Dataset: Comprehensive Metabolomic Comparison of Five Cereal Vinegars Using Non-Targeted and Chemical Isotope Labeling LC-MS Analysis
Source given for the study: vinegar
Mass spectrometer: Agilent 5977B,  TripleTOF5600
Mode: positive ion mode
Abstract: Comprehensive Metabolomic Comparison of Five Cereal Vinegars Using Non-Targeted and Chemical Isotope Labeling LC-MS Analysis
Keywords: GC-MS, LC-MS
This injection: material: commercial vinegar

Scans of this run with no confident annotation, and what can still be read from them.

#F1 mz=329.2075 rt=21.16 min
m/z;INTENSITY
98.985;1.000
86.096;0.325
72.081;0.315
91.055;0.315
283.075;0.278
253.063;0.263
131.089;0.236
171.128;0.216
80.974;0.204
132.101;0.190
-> By mass alone: 91.055 C7H7+, 86.096 C5H12N+, 72.081 C4H10N+.

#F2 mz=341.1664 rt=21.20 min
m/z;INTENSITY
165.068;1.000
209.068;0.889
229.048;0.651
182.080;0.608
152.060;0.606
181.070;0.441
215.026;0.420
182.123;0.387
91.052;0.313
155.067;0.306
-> Ion formula probably C19H22N3O3+. What was isolated is the M+1 isotope of that ion.

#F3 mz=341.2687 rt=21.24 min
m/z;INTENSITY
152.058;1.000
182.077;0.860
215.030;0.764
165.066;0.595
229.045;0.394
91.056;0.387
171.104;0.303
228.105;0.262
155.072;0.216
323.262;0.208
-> Unknown.

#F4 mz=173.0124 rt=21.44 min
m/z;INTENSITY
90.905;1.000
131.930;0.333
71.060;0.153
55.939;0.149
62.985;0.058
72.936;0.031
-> Likely inorganic or metal-containing ion. (p = 0.80)

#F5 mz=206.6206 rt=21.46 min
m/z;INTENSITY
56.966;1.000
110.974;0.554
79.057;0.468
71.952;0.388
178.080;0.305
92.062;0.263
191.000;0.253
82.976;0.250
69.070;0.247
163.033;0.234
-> Not annotated.

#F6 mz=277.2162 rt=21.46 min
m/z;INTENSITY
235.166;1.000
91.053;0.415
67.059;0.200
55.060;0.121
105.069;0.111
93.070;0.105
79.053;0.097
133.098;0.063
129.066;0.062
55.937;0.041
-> Ion formula probably C18H29O2+. The call may need more than this one scan. Some main peaks are unassigned, so the spectrum may be mixed.

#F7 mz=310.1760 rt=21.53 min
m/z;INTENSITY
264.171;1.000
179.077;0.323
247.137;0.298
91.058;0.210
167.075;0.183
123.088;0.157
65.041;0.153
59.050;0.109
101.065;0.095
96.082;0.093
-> Mass differences fit CH2O2 to 264.171. By mass alone: 59.050 C3H7O+.

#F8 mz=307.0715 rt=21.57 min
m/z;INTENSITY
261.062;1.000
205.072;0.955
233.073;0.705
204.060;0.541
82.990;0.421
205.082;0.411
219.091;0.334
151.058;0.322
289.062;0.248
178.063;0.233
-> Mass differences fit H2O to 289.062, C2H2O3 to 233.073.

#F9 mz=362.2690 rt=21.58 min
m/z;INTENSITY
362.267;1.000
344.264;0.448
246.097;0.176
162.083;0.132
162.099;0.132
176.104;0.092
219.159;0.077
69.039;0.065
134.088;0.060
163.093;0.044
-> Ion formula probably C22H36NO3+.

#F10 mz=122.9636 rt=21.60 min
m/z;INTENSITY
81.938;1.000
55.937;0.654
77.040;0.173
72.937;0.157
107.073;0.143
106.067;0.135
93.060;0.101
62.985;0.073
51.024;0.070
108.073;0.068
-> Likely inorganic or metal-containing ion. (p = 0.80)

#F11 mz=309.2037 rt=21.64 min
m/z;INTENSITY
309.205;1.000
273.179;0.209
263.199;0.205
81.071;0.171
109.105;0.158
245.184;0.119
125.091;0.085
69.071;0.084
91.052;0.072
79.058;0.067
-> Ion formula probably C18H29O4+. Possibly formed in the source.

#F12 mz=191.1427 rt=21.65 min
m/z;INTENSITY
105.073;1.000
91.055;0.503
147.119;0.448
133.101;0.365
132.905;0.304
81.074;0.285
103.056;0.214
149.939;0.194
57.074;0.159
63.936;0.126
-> Likely formula C13H18O ([M+H]+, ion C13H19O+). Some main peaks are unassigned, so the spectrum may be mixed.

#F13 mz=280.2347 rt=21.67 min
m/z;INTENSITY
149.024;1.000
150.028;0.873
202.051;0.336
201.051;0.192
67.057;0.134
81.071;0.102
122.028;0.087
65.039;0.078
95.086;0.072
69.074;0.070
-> By mass alone: 65.039 C5H5+.

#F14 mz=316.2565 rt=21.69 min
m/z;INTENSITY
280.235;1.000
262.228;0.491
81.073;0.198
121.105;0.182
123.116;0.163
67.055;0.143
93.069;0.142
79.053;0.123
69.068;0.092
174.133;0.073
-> Ion formula C18H35O4+; adduct and structure open. What was isolated is the M+1 isotope of that ion.

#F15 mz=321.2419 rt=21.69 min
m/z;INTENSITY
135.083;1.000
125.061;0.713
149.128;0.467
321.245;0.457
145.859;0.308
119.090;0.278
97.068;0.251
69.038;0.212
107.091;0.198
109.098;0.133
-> Ion formula probably C20H33O3+. Some main peaks are unassigned, so the spectrum may be mixed.
